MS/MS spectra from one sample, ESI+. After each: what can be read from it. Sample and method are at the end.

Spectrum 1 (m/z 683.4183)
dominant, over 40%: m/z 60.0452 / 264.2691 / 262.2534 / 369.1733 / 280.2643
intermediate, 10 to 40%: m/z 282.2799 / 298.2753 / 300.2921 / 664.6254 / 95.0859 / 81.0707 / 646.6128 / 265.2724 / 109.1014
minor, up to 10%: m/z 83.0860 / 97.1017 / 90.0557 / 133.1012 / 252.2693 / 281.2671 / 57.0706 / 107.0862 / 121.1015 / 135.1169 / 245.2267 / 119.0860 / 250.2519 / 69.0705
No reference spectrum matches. No confident formula. Low-mass fragments fit 121.1015 C9H13+, 119.0860 C9H11+, 109.1014 C8H13+, 107.0862 C8H11+, 97.1017 C7H13+, 95.0859 C7H11+, 90.0557 C3H8NO2+, 83.0860 C6H11+, 81.0707 C6H9+, 69.0705 C5H9+, 57.0706 C4H9+. It comes off at 801 s.

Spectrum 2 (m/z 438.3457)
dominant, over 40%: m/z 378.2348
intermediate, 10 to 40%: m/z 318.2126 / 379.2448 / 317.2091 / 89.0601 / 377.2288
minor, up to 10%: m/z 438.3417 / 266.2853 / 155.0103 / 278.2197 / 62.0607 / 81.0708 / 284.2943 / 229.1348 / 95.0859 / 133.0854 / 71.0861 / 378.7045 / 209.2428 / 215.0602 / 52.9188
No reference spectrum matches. No confident formula. Low-mass fragments fit 95.0859 C7H11+, 89.0601 C4H9O2+, 81.0708 C6H9+, 62.0607 C2H8NO+. It comes off at 803 s.

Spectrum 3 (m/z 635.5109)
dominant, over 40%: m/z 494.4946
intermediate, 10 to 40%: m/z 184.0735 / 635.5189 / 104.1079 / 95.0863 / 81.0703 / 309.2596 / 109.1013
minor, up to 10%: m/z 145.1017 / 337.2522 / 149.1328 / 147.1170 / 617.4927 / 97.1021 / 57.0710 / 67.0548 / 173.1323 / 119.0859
Ion formula probably C34H72N2O6P+. (p = 0.74). It comes off at 805 s.
Peak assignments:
m/z 57.0710 C4H9+
m/z 67.0548 C5H7+
m/z 81.0703 C6H9+
m/z 95.0863 C7H11+
m/z 97.1021 C7H13+
m/z 104.1079 C5H14NO+
m/z 109.1013 C8H13+
m/z 119.0859 C9H11+
m/z 145.1017 C11H13+
m/z 147.1170 C11H15+
m/z 149.1328 C11H17+
m/z 173.1323 C13H17+
m/z 184.0735 C5H15NO4P+
m/z 309.2596 C23H33+
m/z 337.2522 C17H38O4P+
m/z 494.4946 C32H64NO2+
m/z 635.5189 C34H72N2O6P+ (precursor)

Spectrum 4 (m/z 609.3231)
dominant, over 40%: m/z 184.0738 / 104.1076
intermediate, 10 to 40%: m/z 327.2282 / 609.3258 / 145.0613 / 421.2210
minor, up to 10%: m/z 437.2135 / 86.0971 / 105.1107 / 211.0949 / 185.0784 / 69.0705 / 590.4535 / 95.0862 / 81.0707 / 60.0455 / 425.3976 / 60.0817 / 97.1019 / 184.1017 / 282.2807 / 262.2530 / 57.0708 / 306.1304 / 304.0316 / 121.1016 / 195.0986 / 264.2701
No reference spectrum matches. Candidate ion formulas, none certain: C26H46N6NaO9+, score 0.10. Low-mass fragments fit 145.0613 C5H9N2O3+, 104.1076 C5H14NO+, 86.0971 C5H12N+. Commonly read as 104.1076 (choline), though other structures fit. It comes off at 805 s.

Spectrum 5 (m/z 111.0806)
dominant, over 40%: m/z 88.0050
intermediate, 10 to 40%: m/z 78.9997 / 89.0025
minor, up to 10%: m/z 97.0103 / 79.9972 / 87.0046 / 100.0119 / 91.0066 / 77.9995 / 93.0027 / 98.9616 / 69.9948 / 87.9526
Ion formula probably C7H11O+. This spectrum alone may not be enough to confirm it. Some main peaks are unassigned, so the spectrum may be mixed. It comes off at 806 s.

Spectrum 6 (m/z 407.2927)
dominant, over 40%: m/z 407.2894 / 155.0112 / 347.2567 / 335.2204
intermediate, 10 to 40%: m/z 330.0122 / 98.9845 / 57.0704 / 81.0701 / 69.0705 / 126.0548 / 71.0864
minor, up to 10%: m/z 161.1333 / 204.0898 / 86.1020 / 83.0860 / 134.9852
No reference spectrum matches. No confident formula. Low-mass fragments fit 161.1333 C12H17+, 83.0860 C6H11+, 81.0701 C6H9+, 71.0864 C5H11+, 69.0705 C5H9+, 57.0704 C4H9+. It comes off at 806 s.

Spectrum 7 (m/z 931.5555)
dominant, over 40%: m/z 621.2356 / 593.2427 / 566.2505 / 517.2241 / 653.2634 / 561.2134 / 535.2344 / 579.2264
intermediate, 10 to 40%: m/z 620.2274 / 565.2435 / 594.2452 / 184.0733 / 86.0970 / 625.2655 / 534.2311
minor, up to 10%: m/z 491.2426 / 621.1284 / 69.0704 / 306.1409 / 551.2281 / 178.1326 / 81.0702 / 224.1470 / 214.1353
Ion formula probably C56H75N4O8+. (p = 0.54). It comes off at 808 s.
Peak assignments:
m/z 69.0704 C5H9+
m/z 81.0702 C6H9+
m/z 86.0970 C5H12N+
m/z 184.0733 C7H10N3O3+
m/z 214.1353 C13H16N3+
m/z 491.2426 C25H35N2O8+
m/z 534.2311 C34H32NO5+
m/z 535.2344 C31H35O8+
m/z 561.2134 C30H31N3O8+•
m/z 565.2435 C30H35N3O8+•
m/z 566.2505 C30H36N3O8+
m/z 579.2264 C33H31N4O6+
m/z 593.2427 C34H33N4O6+
m/z 620.2274 C35H32N4O7+•
m/z 621.2356 C35H33N4O7+
m/z 653.2634 C36H37N4O8+
Possible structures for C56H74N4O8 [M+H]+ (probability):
C=CC1=C(C)C2=NC1=CC1=NC(=C(CC)C1=CO)C=C1N=C3C(=C1C)C(=O)OC(OC)(C(=O)OC)C3=C1NC(=C2)C(C)C1CCC(=O)OCC=C(C)CCCC(C)CCCC(C)CCCC(C)C (16%)
C=CC1=C(C)C2=NC1=CC1=NC(=C(CC)C1=CO)C=C1N=C(C(C(=O)OC)=C1C)C(C(=O)C(=O)OC)=C1NC(=C2)C(C)C1CCC(=O)OCC=C(C)CCCC(C)CCCC(C)CCCC(C)C (13%)
other (71%)

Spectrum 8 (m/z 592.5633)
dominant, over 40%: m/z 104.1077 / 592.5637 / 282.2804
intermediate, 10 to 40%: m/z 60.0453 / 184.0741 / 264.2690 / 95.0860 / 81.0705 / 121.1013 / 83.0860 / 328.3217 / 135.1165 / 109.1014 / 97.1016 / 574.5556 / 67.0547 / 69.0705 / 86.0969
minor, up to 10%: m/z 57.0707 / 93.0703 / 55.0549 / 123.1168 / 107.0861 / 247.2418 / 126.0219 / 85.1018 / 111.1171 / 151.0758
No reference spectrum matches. No confident formula. Mass differences fit H2O to 574.5556. Low-mass fragments fit 121.1013 C9H13+, 111.1171 C8H15+, 109.1014 C8H13+, 107.0861 C8H11+, 104.1077 C5H14NO+, 97.1016 C7H13+, 95.0860 C7H11+, 93.0703 C7H9+, 86.0969 C5H12N+, 85.1018 C6H13+, 83.0860 C6H11+, 81.0705 C6H9+, 69.0705 C5H9+, 67.0547 C5H7+, 55.0549 C4H7+. Commonly read as 104.1077 (choline), though other structures fit. It comes off at 808 s.

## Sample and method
Source given for the study: cereal vinegar sediment (food)
Instrument: Q Exactive HF-X
This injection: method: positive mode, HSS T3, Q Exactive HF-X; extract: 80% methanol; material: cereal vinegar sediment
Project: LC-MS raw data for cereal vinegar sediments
